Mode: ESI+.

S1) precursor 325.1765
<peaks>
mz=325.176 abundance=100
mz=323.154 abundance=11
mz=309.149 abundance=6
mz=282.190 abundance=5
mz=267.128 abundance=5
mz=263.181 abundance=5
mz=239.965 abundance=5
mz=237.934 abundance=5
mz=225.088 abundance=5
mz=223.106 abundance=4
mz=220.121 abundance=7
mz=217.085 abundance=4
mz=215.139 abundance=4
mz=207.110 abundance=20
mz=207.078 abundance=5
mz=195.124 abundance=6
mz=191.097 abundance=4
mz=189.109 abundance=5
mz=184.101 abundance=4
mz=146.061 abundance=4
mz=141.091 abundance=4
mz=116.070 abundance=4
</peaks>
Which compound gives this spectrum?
Small ions: 141.091 C8H13O2+. No formula scored well. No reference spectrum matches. Observed at 112 s.

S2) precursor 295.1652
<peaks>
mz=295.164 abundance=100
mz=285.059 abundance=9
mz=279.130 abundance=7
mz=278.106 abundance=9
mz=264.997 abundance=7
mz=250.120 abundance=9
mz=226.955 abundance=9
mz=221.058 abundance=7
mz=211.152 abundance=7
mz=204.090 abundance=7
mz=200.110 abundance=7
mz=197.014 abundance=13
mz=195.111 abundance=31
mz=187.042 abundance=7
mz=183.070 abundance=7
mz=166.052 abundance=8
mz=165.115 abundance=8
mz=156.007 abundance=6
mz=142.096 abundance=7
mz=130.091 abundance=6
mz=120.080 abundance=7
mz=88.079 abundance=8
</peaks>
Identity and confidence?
Composition C15H23N2O4+; not identified further. This scan alone may not settle the call. Observed at 112 s.

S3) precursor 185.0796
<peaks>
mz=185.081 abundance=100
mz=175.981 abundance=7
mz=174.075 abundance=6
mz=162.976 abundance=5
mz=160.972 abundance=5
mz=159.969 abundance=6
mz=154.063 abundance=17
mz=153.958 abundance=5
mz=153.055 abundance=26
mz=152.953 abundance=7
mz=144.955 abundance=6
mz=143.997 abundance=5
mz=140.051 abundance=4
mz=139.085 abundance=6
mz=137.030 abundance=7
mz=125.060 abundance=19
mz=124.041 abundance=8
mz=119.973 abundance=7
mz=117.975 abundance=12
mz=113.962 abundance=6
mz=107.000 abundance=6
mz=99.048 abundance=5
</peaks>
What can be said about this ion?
Neutral losses: CH4O to 153.055. Small ions: 153.055 C8H9O3+, 125.060 C7H9O2+. No formula scored well. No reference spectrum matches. Observed at 114 s.

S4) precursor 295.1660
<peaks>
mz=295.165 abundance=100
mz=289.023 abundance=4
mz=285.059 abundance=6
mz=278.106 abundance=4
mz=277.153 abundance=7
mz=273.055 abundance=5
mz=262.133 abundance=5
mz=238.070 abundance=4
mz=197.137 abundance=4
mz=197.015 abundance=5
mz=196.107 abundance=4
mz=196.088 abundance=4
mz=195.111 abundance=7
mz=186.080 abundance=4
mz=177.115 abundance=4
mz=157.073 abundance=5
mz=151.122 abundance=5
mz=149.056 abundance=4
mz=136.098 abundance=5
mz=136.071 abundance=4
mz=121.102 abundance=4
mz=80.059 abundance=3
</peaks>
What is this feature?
Composition C15H23N2O4+; not identified further. This scan alone may not settle the call. Observed at 114 s.

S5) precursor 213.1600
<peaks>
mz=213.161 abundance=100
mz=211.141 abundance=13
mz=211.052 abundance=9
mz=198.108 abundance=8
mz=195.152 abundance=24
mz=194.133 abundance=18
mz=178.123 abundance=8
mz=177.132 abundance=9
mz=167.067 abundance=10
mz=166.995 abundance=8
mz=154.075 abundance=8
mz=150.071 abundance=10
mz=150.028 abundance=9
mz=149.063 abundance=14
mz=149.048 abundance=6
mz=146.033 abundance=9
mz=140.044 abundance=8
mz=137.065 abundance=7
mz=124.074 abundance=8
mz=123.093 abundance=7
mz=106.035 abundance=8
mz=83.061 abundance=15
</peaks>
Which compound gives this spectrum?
Neutral losses: H2O + NH3 to 178.123. Small ions: 83.061 C4H7N2+. No formula scored well. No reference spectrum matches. Observed at 115 s.

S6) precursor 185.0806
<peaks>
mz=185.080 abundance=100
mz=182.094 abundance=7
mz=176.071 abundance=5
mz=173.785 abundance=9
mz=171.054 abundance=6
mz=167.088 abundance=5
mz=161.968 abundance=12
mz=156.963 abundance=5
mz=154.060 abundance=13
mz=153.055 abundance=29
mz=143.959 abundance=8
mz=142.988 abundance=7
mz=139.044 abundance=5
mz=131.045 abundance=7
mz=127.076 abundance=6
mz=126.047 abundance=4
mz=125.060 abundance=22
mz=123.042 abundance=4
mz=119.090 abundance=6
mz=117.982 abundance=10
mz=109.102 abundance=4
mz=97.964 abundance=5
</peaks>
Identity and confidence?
Composition C9H13O4+; not identified further. Observed at 116 s.

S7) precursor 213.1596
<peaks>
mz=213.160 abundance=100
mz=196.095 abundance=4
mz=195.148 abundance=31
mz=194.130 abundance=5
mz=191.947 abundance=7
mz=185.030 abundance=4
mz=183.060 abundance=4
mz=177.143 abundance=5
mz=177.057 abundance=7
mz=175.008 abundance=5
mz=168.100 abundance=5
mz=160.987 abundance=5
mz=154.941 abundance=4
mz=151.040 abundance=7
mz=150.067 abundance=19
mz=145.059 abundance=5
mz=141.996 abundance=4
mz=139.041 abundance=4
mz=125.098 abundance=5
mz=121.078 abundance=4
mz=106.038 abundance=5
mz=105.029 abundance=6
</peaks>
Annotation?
Ion formula probably C11H21N2O2+. Observed at 116 s.

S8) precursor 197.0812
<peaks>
mz=197.082 abundance=69 annotation=C10H13O4+ (precursor)
mz=180.077 abundance=3
mz=179.108 abundance=5
mz=179.066 abundance=16
mz=179.000 abundance=6
mz=178.096 abundance=5
mz=174.975 abundance=4
mz=164.045 abundance=6
mz=156.978 abundance=4
mz=155.074 abundance=5
mz=152.040 abundance=17
mz=151.075 abundance=5 annotation=C9H11O2+ loss of CH2O2
mz=151.039 abundance=100 annotation=C8H7O3+ loss of C2H6O
mz=149.064 abundance=3
mz=143.072 abundance=4
mz=141.975 abundance=6
mz=141.061 abundance=5
mz=130.067 abundance=5
mz=125.057 abundance=18
mz=122.067 abundance=4
mz=105.032 abundance=8
mz=95.049 abundance=4 annotation=C6H7O+
</peaks>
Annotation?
Likely formula C10H12O4 ([M+H]+, ion C10H13O4+). This scan alone may not settle the call. Estimated probability 0.82. Observed at 119 s.
Possible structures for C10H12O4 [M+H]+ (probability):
- 6-(3-hydroxypropyl)-1,3-benzodioxol-4-ol, OCCCc1cc(O)c2c(c1)OCO2: 8%
- 6-(1-hydroxypropan-2-yl)-1,3-benzodioxol-5-ol, CC(CO)c1cc2c(cc1O)OCO2: 4%
- none of these: 88%

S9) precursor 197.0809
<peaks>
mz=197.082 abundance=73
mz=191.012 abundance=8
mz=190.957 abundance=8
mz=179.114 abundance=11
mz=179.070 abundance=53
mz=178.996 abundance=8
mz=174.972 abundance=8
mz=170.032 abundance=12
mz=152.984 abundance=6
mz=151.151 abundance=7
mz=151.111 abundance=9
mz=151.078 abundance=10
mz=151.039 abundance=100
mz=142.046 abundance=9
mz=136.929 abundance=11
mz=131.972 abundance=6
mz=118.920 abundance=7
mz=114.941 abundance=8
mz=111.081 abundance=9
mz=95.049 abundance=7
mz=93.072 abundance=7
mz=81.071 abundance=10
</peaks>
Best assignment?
Neutral losses: H2O to 179.070, C2H6O to 151.039. Formula candidates: C10H13O4+ (score 0.81, explains 28%). If right, neutral C10H12O4, [M+H]+. Under C10H13O4+: assigned ions: 179.070 C10H11O3+, 151.039 C8H7O3+, 111.081 C7H11O+, 95.049 C6H7O+. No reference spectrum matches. Observed at 120 s.

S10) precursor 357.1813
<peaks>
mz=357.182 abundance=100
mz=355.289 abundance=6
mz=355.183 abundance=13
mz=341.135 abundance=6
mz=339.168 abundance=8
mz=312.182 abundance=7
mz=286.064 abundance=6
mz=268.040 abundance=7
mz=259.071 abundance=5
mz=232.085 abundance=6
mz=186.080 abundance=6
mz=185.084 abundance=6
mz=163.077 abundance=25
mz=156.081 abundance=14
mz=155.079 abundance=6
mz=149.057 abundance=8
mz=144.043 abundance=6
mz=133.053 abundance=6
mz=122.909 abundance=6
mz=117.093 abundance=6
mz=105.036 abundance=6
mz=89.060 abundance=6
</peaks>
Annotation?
Small ions: 89.060 C4H9O2+. Often a marker: 89.060 (polyethylene glycol unit); isomers are possible. No formula scored well. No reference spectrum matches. Observed at 120 s.

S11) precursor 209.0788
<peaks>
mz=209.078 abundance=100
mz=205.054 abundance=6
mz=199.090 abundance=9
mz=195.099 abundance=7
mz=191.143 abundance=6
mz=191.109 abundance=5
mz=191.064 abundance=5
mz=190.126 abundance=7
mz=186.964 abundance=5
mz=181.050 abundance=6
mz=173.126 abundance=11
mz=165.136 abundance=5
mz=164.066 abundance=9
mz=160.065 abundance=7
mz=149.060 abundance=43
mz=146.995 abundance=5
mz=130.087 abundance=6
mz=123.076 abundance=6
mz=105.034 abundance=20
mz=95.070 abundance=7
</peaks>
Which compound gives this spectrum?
Ion formula probably C9H14NaO4+. This scan alone may not settle the call. Observed at 121 s.

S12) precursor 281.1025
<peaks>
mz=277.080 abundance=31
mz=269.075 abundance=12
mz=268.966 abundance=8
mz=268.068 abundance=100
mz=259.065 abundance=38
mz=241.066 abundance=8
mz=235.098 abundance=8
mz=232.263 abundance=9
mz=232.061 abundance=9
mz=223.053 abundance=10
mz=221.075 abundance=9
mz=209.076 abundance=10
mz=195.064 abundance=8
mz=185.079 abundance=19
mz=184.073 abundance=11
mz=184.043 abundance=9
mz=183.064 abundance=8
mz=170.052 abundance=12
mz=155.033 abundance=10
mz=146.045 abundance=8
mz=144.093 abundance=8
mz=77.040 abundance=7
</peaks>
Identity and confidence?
Ion formula probably C14H17O6+. This scan alone may not settle the call. Some main peaks are unassigned, so the spectrum may be mixed. Observed at 123 s.

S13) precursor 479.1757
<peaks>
mz=311.114 abundance=10
mz=299.110 abundance=28
mz=282.104 abundance=19
mz=281.101 abundance=43 annotation=C14H17O6+
mz=263.094 abundance=25
mz=251.091 abundance=27 annotation=C13H15O5+
mz=228.098 abundance=11
mz=227.092 abundance=62 annotation=C11H15O5+
mz=221.084 abundance=11
mz=209.080 abundance=63 annotation=C11H13O4+
mz=197.079 abundance=31
mz=195.060 abundance=11
mz=194.056 abundance=24
mz=186.085 abundance=12
mz=185.080 abundance=100 annotation=C9H13O4+
mz=182.056 abundance=18
mz=178.063 abundance=20 annotation=C10H10O3+•
mz=167.067 abundance=10
mz=166.062 abundance=12 annotation=C9H10O3+•
mz=153.055 abundance=17 annotation=C8H9O3+
mz=133.048 abundance=25 annotation=C5H9O4+
mz=115.039 abundance=9 annotation=C5H7O3+
</peaks>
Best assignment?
Likely Kelampayoside A, COc1cc(OC2OC(COC3OCC(O)(CO)C3O)C(O)C(O)C2O)cc(OC)c1OC or a close isomer (C20H30O13, [M+H]+). Estimated probability 0.87. Observed at 124 s.
Possible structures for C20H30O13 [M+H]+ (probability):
- Kelampayoside A, COc1cc(OC2OC(COC3OCC(O)(CO)C3O)C(O)C(O)C2O)cc(OC)c1OC: 24%
- COc1cc(OC2OC(COC3OCC(O)C(O)C3O)C(O)C(O)C2O)cc(OC)c1OC: 3%
- none of these: 73%

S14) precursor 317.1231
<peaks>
mz=281.101 abundance=10 annotation=C14H17O6+ loss of 2 H2O
mz=263.090 abundance=3
mz=227.089 abundance=7
mz=209.081 abundance=16 annotation=C11H13O4+
mz=197.082 abundance=8
mz=194.058 abundance=7
mz=178.063 abundance=4
mz=167.070 abundance=5 annotation=C9H11O3+
mz=150.062 abundance=21
mz=149.059 abundance=100 annotation=C9H9O2+
mz=105.033 abundance=7 annotation=C7H5O+
</peaks>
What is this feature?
Ion formula probably C14H21O8+. Possibly formed in the source. Estimated probability 0.84. Observed at 125 s.

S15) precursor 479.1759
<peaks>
mz=477.225 abundance=13
mz=311.118 abundance=14
mz=299.112 abundance=21 annotation=C14H19O7+
mz=281.100 abundance=44
mz=263.094 abundance=43
mz=251.124 abundance=17
mz=251.091 abundance=19 annotation=C13H15O5+
mz=228.093 abundance=18
mz=227.091 abundance=74 annotation=C11H15O5+
mz=221.078 abundance=20
mz=210.087 abundance=12
mz=209.080 abundance=100 annotation=C11H13O4+
mz=197.078 abundance=41
mz=195.102 abundance=16 annotation=C11H15O3+
mz=194.058 abundance=46
mz=186.083 abundance=13
mz=185.081 abundance=64 annotation=C9H13O4+
mz=179.032 abundance=13
mz=178.062 abundance=25 annotation=C10H10O3+•
mz=167.070 abundance=32 annotation=C9H11O3+
mz=163.059 abundance=15 annotation=C6H11O5+
mz=133.049 abundance=38 annotation=C5H9O4+
</peaks>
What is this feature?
Likely Kelampayoside A, COc1cc(OC2OC(COC3OCC(O)(CO)C3O)C(O)C(O)C2O)cc(OC)c1OC or a close isomer (C20H30O13, [M+H]+). Estimated probability 0.86. Observed at 125 s.
Possible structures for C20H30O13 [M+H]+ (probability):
- Kelampayoside A, COc1cc(OC2OC(COC3OCC(O)(CO)C3O)C(O)C(O)C2O)cc(OC)c1OC: 23%
- COc1cc(OC2OC(COC3OCC(O)C(O)C3O)C(O)C(O)C2O)cc(OC)c1OC: 3%
- none of these: 74%

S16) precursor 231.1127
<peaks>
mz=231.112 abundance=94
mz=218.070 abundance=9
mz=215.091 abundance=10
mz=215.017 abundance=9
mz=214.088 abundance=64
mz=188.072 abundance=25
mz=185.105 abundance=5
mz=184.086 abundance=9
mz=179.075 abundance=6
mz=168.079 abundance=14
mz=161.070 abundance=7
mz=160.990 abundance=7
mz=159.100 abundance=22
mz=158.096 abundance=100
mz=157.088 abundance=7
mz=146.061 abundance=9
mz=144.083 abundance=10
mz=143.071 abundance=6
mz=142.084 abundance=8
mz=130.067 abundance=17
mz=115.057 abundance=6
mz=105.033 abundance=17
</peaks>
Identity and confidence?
Composition C13H15N2O2+; not identified further. This scan alone may not settle the call. Observed at 126 s.

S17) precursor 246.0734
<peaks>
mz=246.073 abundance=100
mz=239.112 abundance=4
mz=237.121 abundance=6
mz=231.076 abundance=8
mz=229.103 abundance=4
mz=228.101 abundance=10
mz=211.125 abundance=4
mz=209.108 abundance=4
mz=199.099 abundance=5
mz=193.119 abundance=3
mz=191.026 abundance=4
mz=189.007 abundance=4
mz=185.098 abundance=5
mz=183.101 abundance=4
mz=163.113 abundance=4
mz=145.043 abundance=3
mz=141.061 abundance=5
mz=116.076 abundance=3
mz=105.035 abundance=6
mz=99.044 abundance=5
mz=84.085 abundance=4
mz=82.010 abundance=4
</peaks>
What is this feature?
Ion formula probably C11H13NNaO4+. This ion alone may not settle the call. Observed at 127 s.

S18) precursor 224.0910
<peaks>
mz=224.091 abundance=9 annotation=C11H14NO4+ (precursor)
mz=207.151 abundance=4
mz=206.076 abundance=4
mz=188.069 abundance=3
mz=182.080 abundance=13
mz=165.074 abundance=16
mz=164.071 abundance=100 annotation=C9H10NO2+ loss of C2H4O2
mz=122.060 abundance=15 annotation=C7H8NO+
</peaks>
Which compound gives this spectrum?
Ion formula probably C11H14NO4+. This scan alone may not settle the call. Estimated probability 0.84. Observed at 127 s.

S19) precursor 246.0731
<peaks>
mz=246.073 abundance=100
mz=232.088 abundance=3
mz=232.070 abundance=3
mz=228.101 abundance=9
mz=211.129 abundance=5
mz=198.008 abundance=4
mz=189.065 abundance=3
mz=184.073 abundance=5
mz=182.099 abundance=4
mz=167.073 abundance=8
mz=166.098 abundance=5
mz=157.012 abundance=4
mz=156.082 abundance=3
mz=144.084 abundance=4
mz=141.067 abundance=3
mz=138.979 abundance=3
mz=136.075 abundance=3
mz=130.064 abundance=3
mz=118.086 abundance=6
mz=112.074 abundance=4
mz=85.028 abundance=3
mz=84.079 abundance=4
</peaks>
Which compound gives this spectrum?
Small ions: 136.075 C8H10NO+, 118.086 C5H12NO2+, 85.028 C4H5O2+. Often a marker: 136.075 (tyrosine immonium); isomers are possible. No formula scored well. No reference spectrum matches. Observed at 128 s.

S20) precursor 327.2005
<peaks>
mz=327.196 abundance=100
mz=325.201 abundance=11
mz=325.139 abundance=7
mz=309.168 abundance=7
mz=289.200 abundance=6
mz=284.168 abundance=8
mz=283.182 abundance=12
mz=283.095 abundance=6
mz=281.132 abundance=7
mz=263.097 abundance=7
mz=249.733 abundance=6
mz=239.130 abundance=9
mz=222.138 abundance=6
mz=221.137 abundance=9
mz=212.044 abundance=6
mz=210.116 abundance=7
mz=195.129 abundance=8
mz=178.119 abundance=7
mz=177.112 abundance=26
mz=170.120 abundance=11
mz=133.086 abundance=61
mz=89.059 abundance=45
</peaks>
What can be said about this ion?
Small ions: 133.086 C6H13O3+, 89.059 C4H9O2+. Often a marker: 133.086 (polyethylene glycol unit), 89.059 (polyethylene glycol unit); isomers are possible. No formula scored well. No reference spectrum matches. Observed at 128 s.

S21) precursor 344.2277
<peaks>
mz=344.227 abundance=9 annotation=C14H34NO8+ (precursor)
mz=342.185 abundance=3
mz=328.207 abundance=13
mz=327.200 abundance=73 annotation=C14H31O8+ loss of NH3
mz=243.120 abundance=3
mz=221.136 abundance=6
mz=185.079 abundance=4
mz=183.110 abundance=3
mz=177.113 abundance=9
mz=164.077 abundance=10
mz=163.076 abundance=100 annotation=C10H11O2+
mz=160.079 abundance=4
mz=134.085 abundance=5
mz=133.087 abundance=27
mz=123.044 abundance=5 annotation=C7H7O2+
mz=105.035 abundance=10
mz=89.060 abundance=15 annotation=C4H9O2+
</peaks>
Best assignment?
[M+NH4]+ of C14H30O8; best candidate, uncertain: heptaethylene glycol, OCCOCCOCCOCCOCCOCCOCCO. This scan alone may not settle the call. Estimated probability 0.52. Observed at 128 s.
Possible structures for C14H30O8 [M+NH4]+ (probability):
- heptaethylene glycol, OCCOCCOCCOCCOCCOCCOCCO: 52%
- none of these: 48%

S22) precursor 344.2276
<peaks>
mz=342.198 abundance=4
mz=342.130 abundance=7
mz=342.098 abundance=4
mz=327.201 abundance=57 annotation=C14H31O8+ loss of NH3
mz=325.104 abundance=3
mz=247.154 abundance=4 annotation=C12H23O5+ loss of C2H11NO3
mz=218.866 abundance=3
mz=199.081 abundance=3
mz=195.115 abundance=3
mz=184.135 abundance=3
mz=178.113 abundance=4
mz=177.112 abundance=7 annotation=C8H17O4+ (piece *CCOCCOCCOCCO)
mz=164.078 abundance=11
mz=163.075 abundance=100 annotation=C10H11O2+
mz=155.101 abundance=4
mz=150.093 abundance=4
mz=144.068 abundance=4
mz=133.087 abundance=15
mz=123.045 abundance=13
mz=106.034 abundance=5
mz=105.034 abundance=15 annotation=C7H5O+
mz=89.059 abundance=18 annotation=C4H9O2+ (piece *CCOCCO)
</peaks>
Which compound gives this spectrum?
[M+NH4]+ of C14H30O8, probably heptaethylene glycol, OCCOCCOCCOCCOCCOCCOCCO. Class: Organooxygen compounds. Estimated probability 0.86. Observed at 129 s.
Possible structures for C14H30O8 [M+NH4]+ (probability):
- heptaethylene glycol, OCCOCCOCCOCCOCCOCCOCCO: 86%
- none of these: 14%

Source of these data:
Source: Homo sapiens
Instrument: maXis
Material: feces
Project: Danone fermentation study
MassIVE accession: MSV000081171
